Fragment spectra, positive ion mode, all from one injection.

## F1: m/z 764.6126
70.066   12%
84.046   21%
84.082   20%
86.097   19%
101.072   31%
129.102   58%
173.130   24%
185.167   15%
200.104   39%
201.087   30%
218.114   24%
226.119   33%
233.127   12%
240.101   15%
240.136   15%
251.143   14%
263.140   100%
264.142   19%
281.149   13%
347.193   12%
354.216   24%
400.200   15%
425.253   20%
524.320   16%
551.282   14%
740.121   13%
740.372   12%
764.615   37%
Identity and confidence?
Low-mass fragments fit 101.072 C4H9N2O+, 86.097 C5H12N+, 84.082 C5H10N+, 70.066 C4H8N+. Formula: undetermined. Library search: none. Retention 3.4 min.

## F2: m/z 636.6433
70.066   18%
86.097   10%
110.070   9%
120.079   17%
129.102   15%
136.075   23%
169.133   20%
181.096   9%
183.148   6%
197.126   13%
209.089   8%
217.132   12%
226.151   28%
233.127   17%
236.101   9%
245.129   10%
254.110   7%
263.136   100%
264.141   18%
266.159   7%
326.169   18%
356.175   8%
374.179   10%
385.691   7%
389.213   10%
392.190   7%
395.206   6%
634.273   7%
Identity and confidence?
Low-mass fragments fit 86.097 C5H12N+, 70.066 C4H8N+. Formula: undetermined. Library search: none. Retention 3.7 min.

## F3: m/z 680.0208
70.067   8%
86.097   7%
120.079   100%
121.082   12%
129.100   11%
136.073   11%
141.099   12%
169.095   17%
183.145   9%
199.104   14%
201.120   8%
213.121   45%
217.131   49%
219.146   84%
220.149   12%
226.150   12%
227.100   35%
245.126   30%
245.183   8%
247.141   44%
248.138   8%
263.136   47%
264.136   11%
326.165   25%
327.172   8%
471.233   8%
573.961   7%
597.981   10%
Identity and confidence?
Low-mass fragments fit 86.097 C5H12N+. Formula: undetermined. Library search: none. Retention 3.9 min.

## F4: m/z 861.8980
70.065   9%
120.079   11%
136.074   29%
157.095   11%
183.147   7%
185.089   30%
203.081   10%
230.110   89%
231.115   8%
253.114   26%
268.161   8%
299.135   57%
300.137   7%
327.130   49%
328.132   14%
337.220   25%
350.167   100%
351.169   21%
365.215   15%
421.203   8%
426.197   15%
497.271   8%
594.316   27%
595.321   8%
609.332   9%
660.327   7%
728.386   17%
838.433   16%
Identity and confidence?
Low-mass fragments fit 70.065 C4H8N+. Formula: undetermined. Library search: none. Retention 4.0 min.

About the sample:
Organism or sample type: Mus musculus
MS platform: impact
Run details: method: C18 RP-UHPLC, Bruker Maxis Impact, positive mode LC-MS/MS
Keywords: GNPS, Metabolomics, mus musculus
